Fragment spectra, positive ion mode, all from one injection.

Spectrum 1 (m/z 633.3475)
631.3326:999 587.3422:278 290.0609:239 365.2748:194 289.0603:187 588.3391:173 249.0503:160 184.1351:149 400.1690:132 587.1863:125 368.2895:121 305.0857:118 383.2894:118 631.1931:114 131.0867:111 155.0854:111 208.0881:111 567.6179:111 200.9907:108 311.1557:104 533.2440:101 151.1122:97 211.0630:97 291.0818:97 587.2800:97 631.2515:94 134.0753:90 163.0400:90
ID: Neutral losses: CH2O2 to 587.3422. Small ions: 155.0854 C12H11+, 151.1122 C10H15O+. Observed at 3.4 min.

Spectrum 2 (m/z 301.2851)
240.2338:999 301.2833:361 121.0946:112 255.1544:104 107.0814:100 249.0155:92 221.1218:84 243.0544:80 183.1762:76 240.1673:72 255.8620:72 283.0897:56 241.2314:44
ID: Ion C17H37N2O2+, likely [M+H]+ of C17H36N2O2; structure open. Observed at 5.4 min.

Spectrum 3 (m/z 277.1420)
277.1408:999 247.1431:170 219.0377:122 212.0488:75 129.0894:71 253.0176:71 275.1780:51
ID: Best ion formula, uncertain: C14H22NaO4+. This ion alone may not settle the call. Observed at 5.6 min.

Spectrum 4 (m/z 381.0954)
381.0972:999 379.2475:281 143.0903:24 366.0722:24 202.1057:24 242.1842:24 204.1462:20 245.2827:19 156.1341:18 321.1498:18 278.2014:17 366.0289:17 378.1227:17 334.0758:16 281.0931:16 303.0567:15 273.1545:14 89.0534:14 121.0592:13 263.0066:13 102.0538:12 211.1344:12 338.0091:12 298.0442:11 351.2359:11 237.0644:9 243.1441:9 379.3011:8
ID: Best ion formula, uncertain: C19H18NaO7+. A better scan would help confirm this. Observed at 5.6 min.

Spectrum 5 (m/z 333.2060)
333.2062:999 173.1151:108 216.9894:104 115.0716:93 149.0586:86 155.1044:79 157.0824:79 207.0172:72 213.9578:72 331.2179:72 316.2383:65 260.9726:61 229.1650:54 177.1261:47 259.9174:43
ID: Best ion formula, uncertain: C20H29O4+. A better scan would help confirm this. Observed at 6.0 min.

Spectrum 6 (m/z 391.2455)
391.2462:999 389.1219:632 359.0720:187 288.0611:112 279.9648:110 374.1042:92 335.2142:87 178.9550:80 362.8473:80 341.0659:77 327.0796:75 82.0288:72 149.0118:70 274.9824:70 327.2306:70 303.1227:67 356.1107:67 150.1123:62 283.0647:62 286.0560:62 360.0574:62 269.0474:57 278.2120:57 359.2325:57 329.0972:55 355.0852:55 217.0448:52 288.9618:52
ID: Neutral losses: CH2O2 + H2O to 327.2306. Small ions: 82.0288 C4H4NO+. Observed at 6.3 min.

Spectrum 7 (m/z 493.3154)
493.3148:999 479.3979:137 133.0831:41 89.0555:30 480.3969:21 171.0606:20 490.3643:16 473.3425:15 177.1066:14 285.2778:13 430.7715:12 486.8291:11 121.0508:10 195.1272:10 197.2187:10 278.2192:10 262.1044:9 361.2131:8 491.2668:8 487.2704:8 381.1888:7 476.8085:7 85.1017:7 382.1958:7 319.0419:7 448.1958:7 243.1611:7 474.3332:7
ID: Best ion formula, uncertain: C26H46NaO7+. This ion alone may not settle the call. Observed at 9.6 min.

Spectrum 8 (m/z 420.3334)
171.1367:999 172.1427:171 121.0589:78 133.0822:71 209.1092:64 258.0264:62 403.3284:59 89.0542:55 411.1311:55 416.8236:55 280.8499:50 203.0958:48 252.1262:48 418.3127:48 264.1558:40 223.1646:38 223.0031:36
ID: [M+NH4]+ of C22H42O6; probably Triethylene glycol bis(2-ethylhexanoate), CCCCC(CC)C(=O)OCCOCCOCCOC(=O)C(CC)CCCC or a near isomer. A better scan would help confirm this. Observed at 9.8 min.
Structure candidates for C22H42O6 [M+NH4]+, most likely first: Triethylene glycol bis(2-ethylhexanoate), CCCCC(CC)C(=O)OCCOCCOCCOC(=O)C(CC)CCCC (0.38); 2-[2-(2-octanoyloxyethoxy)ethoxy]ethyl octanoate, CCCCCCCC(=O)OCCOCCOCCOC(=O)CCCCCCC (0.03); other (0.59)

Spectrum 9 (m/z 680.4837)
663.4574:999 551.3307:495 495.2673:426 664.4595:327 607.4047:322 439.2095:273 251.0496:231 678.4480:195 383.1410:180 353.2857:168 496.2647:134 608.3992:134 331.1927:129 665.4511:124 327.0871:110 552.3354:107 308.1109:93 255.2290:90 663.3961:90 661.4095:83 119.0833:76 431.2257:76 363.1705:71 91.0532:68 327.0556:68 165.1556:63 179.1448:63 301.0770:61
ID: Neutral losses: NH3 to 663.4574. Tentative formulas, best first: C37H66N3O8+ (85% of fragment height). Observed at 10.1 min.

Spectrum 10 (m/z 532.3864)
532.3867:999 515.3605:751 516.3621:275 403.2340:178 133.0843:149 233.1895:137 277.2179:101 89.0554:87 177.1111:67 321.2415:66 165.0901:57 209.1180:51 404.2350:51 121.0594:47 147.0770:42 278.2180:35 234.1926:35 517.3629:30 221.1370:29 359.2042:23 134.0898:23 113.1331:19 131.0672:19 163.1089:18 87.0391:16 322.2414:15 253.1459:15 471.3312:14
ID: Neutral losses: NH3 to 515.3605. [M+NH4]+ of C28H50O8, probably CC(C)(C)CC(C)(C)c1ccc(OCCOCCOCCOCCOCCOCCOCCO)cc1. Observed at 11.4 min.
Structure candidates for C28H50O8 [M+NH4]+, most likely first: CC(C)(C)CC(C)(C)c1ccc(OCCOCCOCCOCCOCCOCCOCCO)cc1 (0.76); CCCCCC(C)(C)c1ccc(OCCOCCOCCOCCOCCOCCOCCO)cc1 (0.04); other (0.20)

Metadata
Sample origin: Citrus sinensis
Instrument: maXis 4G
Material: leaf
Extract: ethanol (100%)
Project: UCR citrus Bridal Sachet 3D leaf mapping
